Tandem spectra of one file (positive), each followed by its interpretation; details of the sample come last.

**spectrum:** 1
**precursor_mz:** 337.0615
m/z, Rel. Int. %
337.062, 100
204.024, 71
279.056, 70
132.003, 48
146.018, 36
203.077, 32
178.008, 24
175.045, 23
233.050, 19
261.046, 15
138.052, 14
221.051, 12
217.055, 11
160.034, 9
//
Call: Ranked ion formulas (unconfirmed): C9H13N4O10+, score 0.10. Retention 0.3 min.

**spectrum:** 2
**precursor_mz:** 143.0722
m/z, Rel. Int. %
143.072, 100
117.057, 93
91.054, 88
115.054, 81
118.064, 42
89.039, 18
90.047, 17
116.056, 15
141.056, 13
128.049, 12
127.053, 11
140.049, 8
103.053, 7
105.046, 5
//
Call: Precursor loses 3 H2O to 89.039. By mass alone: 128.049 C9H6N+, 127.053 C10H7+, 115.054 C9H7+, 89.039 C7H5+. Retention 1.0 min.

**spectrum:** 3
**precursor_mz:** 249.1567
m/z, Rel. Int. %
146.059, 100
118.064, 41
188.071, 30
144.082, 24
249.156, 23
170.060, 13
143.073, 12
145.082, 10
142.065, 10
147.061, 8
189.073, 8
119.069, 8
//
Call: The ion is C12H22N2NaO2+. Another ion of the same compound would help confirm this. Some main peaks are unassigned, so the spectrum may be mixed. Retention 1.5 min.

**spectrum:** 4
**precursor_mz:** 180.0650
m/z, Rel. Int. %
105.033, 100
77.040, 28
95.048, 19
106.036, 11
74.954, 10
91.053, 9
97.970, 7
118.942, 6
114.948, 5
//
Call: The ion is C9H10NO3+. This scan alone may not settle the call. Estimated probability 0.98. Retention 1.7 min.
Peak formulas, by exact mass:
- 105.033: C7H5O+ (loss of C2H5NO2)
- 91.053: C7H7+ (loss of C2H3NO3)

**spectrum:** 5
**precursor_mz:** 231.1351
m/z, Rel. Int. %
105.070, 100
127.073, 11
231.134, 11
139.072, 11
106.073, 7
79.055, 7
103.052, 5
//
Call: Likely formula C11H14N6 ([M+H]+, ion C11H15N6+). Estimated probability 0.79. Retention 3.6 min.
Peak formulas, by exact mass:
- 231.134: C11H15N6+ precursor
- 79.055: C6H7+ (loss of C5H8N6)
Candidates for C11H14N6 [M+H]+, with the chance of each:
- 2-N-[(2-methylphenyl)methyl]-1,3,5-triazine-2,4,6-triamine, Cc1ccccc1CNc1nc(N)nc(N)n1 0.50
- 2-N-[(4-methylphenyl)methyl]-1,3,5-triazine-2,4,6-triamine, Cc1ccc(CNc2nc(N)nc(N)n2)cc1 0.04
- other 0.46

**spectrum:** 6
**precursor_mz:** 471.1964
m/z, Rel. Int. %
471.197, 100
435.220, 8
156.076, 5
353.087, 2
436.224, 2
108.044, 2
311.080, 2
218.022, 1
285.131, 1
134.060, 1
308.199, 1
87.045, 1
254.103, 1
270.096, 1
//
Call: Precursor loses HCl to 435.220. By mass alone: 156.076 C6H10N3O2+, 87.045 C4H7O2+. Retention 3.7 min.

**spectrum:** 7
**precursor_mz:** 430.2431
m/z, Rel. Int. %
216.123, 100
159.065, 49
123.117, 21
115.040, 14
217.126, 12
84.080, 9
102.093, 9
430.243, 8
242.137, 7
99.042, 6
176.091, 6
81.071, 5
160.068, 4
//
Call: Likely COC(=O)CCC(=O)OCCN1C(C)(C)CC(OC(=O)CCC(=O)OC)CC1(C)C (C21H35NO8, [M+H]+). Likely class: Carboxylic acids and derivatives. Estimated probability 0.78. Retention 3.9 min.
Peak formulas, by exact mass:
- 430.243: C21H36NO8+ precursor
- 242.137: C12H20NO4+ (loss of C9H16O4)
- 216.123: C10H18NO4+
- 176.091: C7H14NO4+
- 159.065: C7H11O4+ (piece *CCOC(=O)CCC(=O)OC)
- 123.117: C9H15+
- 115.040: C8H5N+•
- 84.080: C5H10N+ tetrahydropyridinium (piperidine type)
Candidates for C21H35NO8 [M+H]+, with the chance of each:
- COC(=O)CCC(=O)OCCN1C(C)(C)CC(OC(=O)CCC(=O)OC)CC1(C)C 0.78
- other 0.22

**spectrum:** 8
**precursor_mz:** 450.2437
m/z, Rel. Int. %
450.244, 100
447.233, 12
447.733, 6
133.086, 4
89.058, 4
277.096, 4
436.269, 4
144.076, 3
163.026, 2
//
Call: By mass alone: 144.076 C5H10N3O2+, 133.086 C6H13O3+. Possible markers: 133.086 (polyethylene glycol unit). Retention 4.3 min.

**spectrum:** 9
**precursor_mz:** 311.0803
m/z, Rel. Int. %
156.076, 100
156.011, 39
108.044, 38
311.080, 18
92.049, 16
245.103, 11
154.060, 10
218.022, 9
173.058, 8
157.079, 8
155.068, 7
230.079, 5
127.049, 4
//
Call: Likely Sulfadimethoxine, COc1cc(NS(=O)(=O)c2ccc(N)cc2)nc(OC)n1 (C12H14N4O4S, [M+H]+). Likely class: Benzene and substituted derivatives. Estimated probability 0.79. Retention 4.4 min.
Peak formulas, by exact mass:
- 311.080: C12H15N4O4S+ precursor
- 245.103: C12H13N4O2+ (loss of H2O2S)
- 218.022: C6H8N3O4S+ (piece *S(=O)(=O)Nc1cc(OC)nc(OC)n1)
- 156.076: C6H10N3O2+ (piece *Nc1cc(OC)nc(OC)n1)
- 156.011: C6H6NO2S+ (piece *S(=O)(=O)c1ccc(N)cc1)
- 154.060: C6H8N3O2+ (piece *Nc1cc(OC)nc(OC)n1)
- 127.049: C5H7N2O2+ (loss of C7H8N2O2S)
- 108.044: C6H6NO+
- 92.049: C6H6N+ (piece *c1ccc(N)cc1)
Candidates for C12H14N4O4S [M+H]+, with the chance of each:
- Sulfadimethoxine, COc1cc(NS(=O)(=O)c2ccc(N)cc2)nc(OC)n1 0.79
- sulphamoprine, COc1cc(OC)nc(NS(=O)(=O)c2ccc(N)cc2)n1 0.09
- Sulfadoxine, COc1ncnc(NS(=O)(=O)c2ccc(N)cc2)c1OC 0.05
- other 0.07

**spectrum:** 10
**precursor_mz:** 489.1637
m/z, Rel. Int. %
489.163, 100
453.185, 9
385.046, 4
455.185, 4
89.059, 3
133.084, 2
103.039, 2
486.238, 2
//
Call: Best ion formula, uncertain: C24H31ClNaO7+. This scan alone may not settle the call. Estimated probability 0.75. Retention 4.4 min.
Peak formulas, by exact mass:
- 489.163: C24H31ClNaO7+ precursor
- 453.185: C24H30NaO7+ (loss of HCl)
- 103.039: C4H7O3+

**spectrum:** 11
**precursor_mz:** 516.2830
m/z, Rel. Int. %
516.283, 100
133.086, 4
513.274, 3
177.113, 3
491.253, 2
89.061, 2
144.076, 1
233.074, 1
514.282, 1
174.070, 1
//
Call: Best ion formula, uncertain: C22H46NO10S+. This scan alone may not settle the call. Retention 4.4 min.

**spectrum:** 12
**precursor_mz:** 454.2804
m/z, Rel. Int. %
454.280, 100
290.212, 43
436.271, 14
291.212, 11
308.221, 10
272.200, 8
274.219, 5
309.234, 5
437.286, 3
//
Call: Precursor loses H2O to 436.271, C6H10O4 to 308.221, C6H12O6 to 274.219. Retention 4.5 min.

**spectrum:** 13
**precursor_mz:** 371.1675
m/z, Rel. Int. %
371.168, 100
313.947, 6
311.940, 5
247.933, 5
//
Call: Best ion formula, uncertain: C16H28NaO8+. Another ion of the same compound would help confirm this. Retention 4.5 min.

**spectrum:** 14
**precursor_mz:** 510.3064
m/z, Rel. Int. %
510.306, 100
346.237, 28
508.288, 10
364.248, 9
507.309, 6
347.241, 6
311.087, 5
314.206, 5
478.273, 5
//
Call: Best ion formula, uncertain: C27H44NO8+. Estimated probability 0.71. Retention 4.7 min.
Peak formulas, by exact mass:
- 510.306: C27H44NO8+ precursor
- 364.248: C21H34NO4+ (loss of C6H10O4)
- 346.237: C21H32NO3+ (loss of C6H12O5)

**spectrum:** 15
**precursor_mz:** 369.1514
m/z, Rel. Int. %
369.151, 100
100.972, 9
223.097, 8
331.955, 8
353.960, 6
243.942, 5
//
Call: The ion is C16H26NaO8+. Another ion of the same compound would help confirm this. Retention 4.7 min.

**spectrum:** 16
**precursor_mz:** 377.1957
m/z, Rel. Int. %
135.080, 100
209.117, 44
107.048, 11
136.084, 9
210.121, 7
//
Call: Likely Bisphenol A bis(2,3-dihydroxypropyl) ether, CC(C)(c1ccc(OCC(O)CO)cc1)c1ccc(OCC(O)CO)cc1 (C21H28O6, [M+H]+). Likely class: Benzene and substituted derivatives. Estimated probability 0.85. Retention 4.8 min.
Peak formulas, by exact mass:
- 209.117: C12H17O3+ (piece *C(C)(C)c1ccc(OCC(O)CO)cc1)
- 135.080: C9H11O+
- 107.048: C7H7O+
Candidates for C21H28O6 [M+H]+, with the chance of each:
- Bisphenol A bis(2,3-dihydroxypropyl) ether, CC(C)(c1ccc(OCC(O)CO)cc1)c1ccc(OCC(O)CO)cc1 0.85
- other 0.15

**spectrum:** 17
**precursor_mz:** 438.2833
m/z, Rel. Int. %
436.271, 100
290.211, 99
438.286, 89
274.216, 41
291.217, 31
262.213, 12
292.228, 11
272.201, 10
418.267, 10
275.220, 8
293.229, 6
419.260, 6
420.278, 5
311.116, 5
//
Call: Best ion formula, uncertain: C24H40NO6+. This scan alone may not settle the call. Estimated probability 0.63. Retention 4.8 min.
Peak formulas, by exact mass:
- 438.286: C24H40NO6+ precursor
- 290.211: C18H28NO2+ (loss of C6H12O4)
- 274.216: C18H28NO+ (loss of C6H12O5)
- 272.201: C18H26NO+ (loss of C6H14O5)

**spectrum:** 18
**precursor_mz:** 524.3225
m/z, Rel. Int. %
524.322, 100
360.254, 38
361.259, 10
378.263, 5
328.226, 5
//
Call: Best ion formula, uncertain: C28H46NO8+. Estimated probability 0.69. Retention 4.9 min.
Peak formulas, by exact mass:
- 524.322: C28H46NO8+ precursor
- 378.263: C22H36NO4+ (loss of C6H10O4)
- 360.254: C22H34NO3+ (loss of C6H12O5)
- 328.226: C21H30NO2+ (loss of C7H16O6)

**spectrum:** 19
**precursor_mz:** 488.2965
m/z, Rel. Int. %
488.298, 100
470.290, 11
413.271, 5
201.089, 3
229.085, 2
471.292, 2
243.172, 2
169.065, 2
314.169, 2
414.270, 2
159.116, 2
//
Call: Best ion formula, uncertain: C26H43NNaO6+. Likely class: Steroids and steroid derivatives. Estimated probability 0.78. Retention 5.3 min.
Peak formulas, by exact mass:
- 488.298: C26H43NNaO6+ precursor
- 229.085: C14H13O3+
- 201.089: C11H14NaO2+
- 169.065: C12H9O+
- 159.116: C12H15+

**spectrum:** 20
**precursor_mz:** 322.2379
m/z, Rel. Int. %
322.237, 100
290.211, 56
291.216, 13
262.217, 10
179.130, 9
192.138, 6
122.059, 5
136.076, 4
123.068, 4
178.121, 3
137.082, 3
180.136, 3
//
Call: Tentatively methyl 12-(5-hydroxy-6-methyl-2-pyridinyl)dodecanoate, COC(=O)CCCCCCCCCCCc1ccc(O)c(C)n1 or a related isomer (C19H31NO3, [M+H]+). Estimated probability 0.50. Retention 5.3 min.
Peak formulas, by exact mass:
- 322.237: C19H32NO3+ precursor
- 290.211: C18H28NO2+ (loss of CH4O)
- 262.217: C17H28NO+ (loss of C2H4O2)
- 192.138: C12H18NO+ (loss of C7H14O2)
- 179.130: C11H17NO+•
- 178.121: C11H16NO+ (loss of C8H16O2)
- 122.059: C7H8NO+
Candidates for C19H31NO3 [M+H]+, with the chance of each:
- methyl 12-(5-hydroxy-6-methyl-2-pyridinyl)dodecanoate, COC(=O)CCCCCCCCCCCc1ccc(O)c(C)n1 0.27
- other 0.73

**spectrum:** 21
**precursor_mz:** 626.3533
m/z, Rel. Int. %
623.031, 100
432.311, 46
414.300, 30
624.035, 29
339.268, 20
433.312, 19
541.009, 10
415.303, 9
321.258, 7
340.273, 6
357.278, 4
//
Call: Likely formula C32H51NO11 ([M+H]+, ion C32H52NO11+). Some main peaks are unassigned, so the spectrum may be mixed. Retention 5.3 min.

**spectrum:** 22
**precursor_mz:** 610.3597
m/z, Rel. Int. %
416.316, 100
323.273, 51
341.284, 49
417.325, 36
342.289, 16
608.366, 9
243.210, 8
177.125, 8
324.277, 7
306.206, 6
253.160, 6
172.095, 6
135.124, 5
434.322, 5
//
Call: Tentatively CC(CCC(=O)NCC(=O)O)C1CCC2C3CCC4CC(OC5OC(C(=O)O)C(O)C(O)C5O)CCC4(C)C3CCC12C or a related isomer (C32H51NO10, [M+H]+). Likely class: Steroids and steroid derivatives. Estimated probability 0.59. Retention 5.7 min.
Peak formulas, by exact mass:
- 417.325: C26H43NO3+•
- 416.316: C26H42NO3+ (loss of C6H10O7)
- 341.284: C24H37O+
- 323.273: C24H35+
- 306.206: C18H28NO3+
- 243.210: C18H27+
Candidates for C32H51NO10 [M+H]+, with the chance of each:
- CC(CCC(=O)NCC(=O)O)C1CCC2C3CCC4CC(OC5OC(C(=O)O)C(O)C(O)C5O)CCC4(C)C3CCC12C 0.59
- other 0.41

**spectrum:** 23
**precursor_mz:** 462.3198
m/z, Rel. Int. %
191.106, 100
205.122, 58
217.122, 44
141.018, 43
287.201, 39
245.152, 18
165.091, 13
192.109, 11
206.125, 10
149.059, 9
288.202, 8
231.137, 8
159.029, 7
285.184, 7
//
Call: Not annotated. Retention 5.9 min.

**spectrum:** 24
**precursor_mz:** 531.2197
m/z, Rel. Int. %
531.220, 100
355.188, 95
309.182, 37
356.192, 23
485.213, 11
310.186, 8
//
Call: Likely formula C26H36O10 ([M+Na]+, ion C26H36NaO10+). Estimated probability 0.90. Retention 6.0 min.
Peak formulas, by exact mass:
- 531.220: C26H36NaO10+ precursor
- 485.213: C25H34NaO8+ (loss of CH2O2)
- 355.188: C20H28NaO4+ (loss of C6H8O6)
- 309.182: C19H26NaO2+

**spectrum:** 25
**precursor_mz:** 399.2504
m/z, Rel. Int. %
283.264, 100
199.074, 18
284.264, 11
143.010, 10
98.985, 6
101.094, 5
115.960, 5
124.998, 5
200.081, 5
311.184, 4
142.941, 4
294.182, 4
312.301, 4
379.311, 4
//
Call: Best ion formula, uncertain: C18H40O7P+. Some main peaks are unassigned, so the spectrum may be mixed. Retention 7.3 min.

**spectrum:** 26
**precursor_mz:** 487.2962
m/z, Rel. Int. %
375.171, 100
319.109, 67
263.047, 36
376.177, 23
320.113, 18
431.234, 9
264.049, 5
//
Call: [M+H]+ of C29H43O4P; best candidate, uncertain: CC(C)(C)c1cc2c(c(C(C)(C)C)c1)OP(=O)(O)Oc1c(cc(C(C)(C)C)cc1C(C)(C)C)C2. Estimated probability 0.53. Retention 8.2 min.
Peak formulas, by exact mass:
- 431.234: C25H36O4P+ (loss of C4H8)
- 376.177: C21H29O4P+•
- 375.171: C21H28O4P+ (loss of C8H16)
- 319.109: C17H20O4P+ (loss of C12H24)
Candidates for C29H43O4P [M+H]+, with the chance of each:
- CC(C)(C)c1cc2c(c(C(C)(C)C)c1)OP(=O)(O)Oc1c(cc(C(C)(C)C)cc1C(C)(C)C)C2 0.53
- CC(C)(C)c1ccc2c(C(C)(C)C)c1Cc1c(C(C)(C)C)ccc(c1C(C)(C)C)OP(=O)(O)O2 0.04
- COP1(=O)Oc2c(cc(C(C)(C)C)cc2C(C)(C)C)-c2cc(C(C)(C)C)cc(C(C)(C)C)c2O1 0.04
- CC(C)(C)c1cc2c(c(C(C)(C)C)c1)Cc1c(cc(C(C)(C)C)cc1C(C)(C)C)OP(=O)(O)O2 0.04
- other 0.35

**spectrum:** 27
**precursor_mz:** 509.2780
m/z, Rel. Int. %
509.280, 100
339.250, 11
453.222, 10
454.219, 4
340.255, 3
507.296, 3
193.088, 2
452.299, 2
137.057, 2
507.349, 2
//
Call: The ion is C29H43NaO4P+. Another ion of the same compound would help confirm this. Retention 8.2 min.

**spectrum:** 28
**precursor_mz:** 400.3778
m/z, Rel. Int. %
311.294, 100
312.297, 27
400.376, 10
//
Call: Tentatively 2-hydroxyethyl-dimethyl-(2-octadecanoyloxyethyl)azanium, CCCCCCCCCCCCCCCCCC(=O)OCC[N+](C)(C)CCO or a related isomer (C24H50NO3, [M]+). Estimated probability 0.59. Retention 8.3 min.
Peak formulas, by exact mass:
- 400.376: C24H50NO3+ precursor
- 311.294: C20H39O2+ (loss of C4H11NO)
Candidates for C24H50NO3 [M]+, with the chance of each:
- 2-hydroxyethyl-dimethyl-(2-octadecanoyloxyethyl)azanium, CCCCCCCCCCCCCCCCCC(=O)OCC[N+](C)(C)CCO 0.59
- other 0.41

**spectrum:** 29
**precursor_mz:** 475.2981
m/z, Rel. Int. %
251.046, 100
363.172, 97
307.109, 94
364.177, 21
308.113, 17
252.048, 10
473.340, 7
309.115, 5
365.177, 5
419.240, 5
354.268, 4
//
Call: Likely formula C28H43O4P ([M+H]+, ion C28H44O4P+). Estimated probability 0.90. Retention 8.4 min.
Peak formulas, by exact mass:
- 363.172: C20H28O4P+ (loss of C8H16)
- 307.109: C16H20O4P+ (loss of C12H24)
- 251.046: C12H12O4P+
Candidates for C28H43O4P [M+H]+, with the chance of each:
- bis(2,4-ditert-butylphenyl) hydrogen phosphate, CC(C)(C)c1ccc(OP(=O)(O)Oc2ccc(C(C)(C)C)cc2C(C)(C)C)c(C(C)(C)C)c1 0.30
- bis(2,6-ditert-butylphenyl) hydrogen phosphate, CC(C)(C)c1cccc(C(C)(C)C)c1OP(=O)(O)Oc1c(C(C)(C)C)cccc1C(C)(C)C 0.07
- CC(C)(C)CC(C)(C)c1ccc(OP(=O)(O)Oc2ccc(C(C)(C)CC(C)(C)C)cc2)cc1 0.04
- bis(3,5-ditert-butylphenyl) hydrogen phosphate, CC(C)(C)c1cc(OP(=O)(O)Oc2cc(C(C)(C)C)cc(C(C)(C)C)c2)cc(C(C)(C)C)c1 0.03
- other 0.56

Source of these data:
Organism: Homo sapiens
MS platform: maXis
Preparation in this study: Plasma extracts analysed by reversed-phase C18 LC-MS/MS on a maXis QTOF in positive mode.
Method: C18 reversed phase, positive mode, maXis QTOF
Material: blood plasma
Study: ONR - Human-Plasma - QTOF
